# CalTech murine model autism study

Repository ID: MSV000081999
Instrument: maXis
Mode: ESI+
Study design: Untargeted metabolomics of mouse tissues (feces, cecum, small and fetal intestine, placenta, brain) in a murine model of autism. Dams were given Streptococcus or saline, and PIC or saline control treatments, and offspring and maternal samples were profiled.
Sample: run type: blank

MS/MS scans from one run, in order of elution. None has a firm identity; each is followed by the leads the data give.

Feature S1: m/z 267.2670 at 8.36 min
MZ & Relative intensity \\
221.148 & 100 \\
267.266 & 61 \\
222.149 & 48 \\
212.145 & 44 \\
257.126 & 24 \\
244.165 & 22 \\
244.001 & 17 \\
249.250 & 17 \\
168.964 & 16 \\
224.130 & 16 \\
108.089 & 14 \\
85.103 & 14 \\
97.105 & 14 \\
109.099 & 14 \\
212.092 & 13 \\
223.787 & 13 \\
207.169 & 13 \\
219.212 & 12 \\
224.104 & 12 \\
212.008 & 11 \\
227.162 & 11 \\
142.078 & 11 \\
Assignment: Best ion formula, uncertain: C18H35O+. A better scan would help confirm this. Much of the strong signal is not assigned to this ion.

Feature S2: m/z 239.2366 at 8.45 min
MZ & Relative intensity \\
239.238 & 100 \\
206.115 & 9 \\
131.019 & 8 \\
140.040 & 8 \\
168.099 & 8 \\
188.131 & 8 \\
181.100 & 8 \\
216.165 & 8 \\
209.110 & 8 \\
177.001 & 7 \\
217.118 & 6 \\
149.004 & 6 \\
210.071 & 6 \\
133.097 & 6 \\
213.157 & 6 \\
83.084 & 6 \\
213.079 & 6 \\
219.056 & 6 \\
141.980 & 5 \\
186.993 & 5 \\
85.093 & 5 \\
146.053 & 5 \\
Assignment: Best ion formula, uncertain: C16H31O+. A better scan would help confirm this.

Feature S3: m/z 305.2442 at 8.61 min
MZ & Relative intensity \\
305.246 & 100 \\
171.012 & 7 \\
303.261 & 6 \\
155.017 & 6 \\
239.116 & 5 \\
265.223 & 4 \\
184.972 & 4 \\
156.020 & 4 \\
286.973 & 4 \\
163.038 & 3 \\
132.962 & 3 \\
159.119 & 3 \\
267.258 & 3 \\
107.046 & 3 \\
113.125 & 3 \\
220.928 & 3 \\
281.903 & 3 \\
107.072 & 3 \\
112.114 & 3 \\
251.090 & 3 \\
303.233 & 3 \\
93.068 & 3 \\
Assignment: The ion is C18H34NaO2+. This ion alone may not settle the call.

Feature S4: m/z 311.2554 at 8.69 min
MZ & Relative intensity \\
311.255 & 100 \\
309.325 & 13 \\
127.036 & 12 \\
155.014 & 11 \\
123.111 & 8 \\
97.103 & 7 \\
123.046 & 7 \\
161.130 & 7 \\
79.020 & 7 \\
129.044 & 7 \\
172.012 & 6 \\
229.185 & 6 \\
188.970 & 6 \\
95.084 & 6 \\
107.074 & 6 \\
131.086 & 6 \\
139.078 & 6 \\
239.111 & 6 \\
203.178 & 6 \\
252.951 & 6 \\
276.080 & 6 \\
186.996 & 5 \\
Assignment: Formula: undetermined. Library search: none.

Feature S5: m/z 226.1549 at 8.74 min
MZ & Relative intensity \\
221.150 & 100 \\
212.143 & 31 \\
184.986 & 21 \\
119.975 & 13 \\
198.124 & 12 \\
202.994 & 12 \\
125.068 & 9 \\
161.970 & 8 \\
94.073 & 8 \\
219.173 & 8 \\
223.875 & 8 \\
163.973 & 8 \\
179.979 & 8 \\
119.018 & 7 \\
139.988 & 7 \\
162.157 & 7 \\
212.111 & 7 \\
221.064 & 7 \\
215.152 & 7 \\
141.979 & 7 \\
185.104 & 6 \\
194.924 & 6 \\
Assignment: Neutral losses: C2H4 to 198.124. Formula: undetermined. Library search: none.

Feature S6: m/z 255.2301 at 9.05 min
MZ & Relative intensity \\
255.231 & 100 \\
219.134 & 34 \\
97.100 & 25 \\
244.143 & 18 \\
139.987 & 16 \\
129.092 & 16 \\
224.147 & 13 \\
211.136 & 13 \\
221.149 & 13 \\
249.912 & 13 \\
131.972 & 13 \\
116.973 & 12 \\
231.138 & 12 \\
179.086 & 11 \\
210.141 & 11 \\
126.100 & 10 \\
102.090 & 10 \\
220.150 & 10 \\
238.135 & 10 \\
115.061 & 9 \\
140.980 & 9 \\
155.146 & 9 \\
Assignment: Best ion formula, uncertain: C16H31O2+. A better scan would help confirm this. Much of the strong signal is not assigned to this ion.

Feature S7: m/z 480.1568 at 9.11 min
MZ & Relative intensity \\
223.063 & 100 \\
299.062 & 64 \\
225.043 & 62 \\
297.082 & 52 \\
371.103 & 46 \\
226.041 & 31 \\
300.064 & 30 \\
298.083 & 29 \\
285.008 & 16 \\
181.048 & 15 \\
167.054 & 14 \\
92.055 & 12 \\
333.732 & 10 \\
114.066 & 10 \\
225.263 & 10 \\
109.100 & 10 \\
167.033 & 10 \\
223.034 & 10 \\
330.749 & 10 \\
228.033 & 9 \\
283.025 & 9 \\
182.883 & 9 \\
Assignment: Formula: undetermined. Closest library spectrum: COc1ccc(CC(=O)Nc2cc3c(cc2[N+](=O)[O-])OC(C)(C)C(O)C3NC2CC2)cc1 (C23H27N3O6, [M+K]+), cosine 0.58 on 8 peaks; too weak to name it.

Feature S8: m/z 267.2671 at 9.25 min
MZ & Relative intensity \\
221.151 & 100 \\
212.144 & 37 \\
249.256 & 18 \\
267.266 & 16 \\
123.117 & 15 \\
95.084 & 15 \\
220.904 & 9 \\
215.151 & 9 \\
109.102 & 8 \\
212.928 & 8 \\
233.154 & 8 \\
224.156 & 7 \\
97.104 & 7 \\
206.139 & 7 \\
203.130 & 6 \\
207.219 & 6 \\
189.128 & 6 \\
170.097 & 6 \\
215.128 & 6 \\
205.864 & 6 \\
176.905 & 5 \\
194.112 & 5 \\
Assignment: Best ion formula, uncertain: C18H35O+. Much of the strong signal is not assigned to this ion.
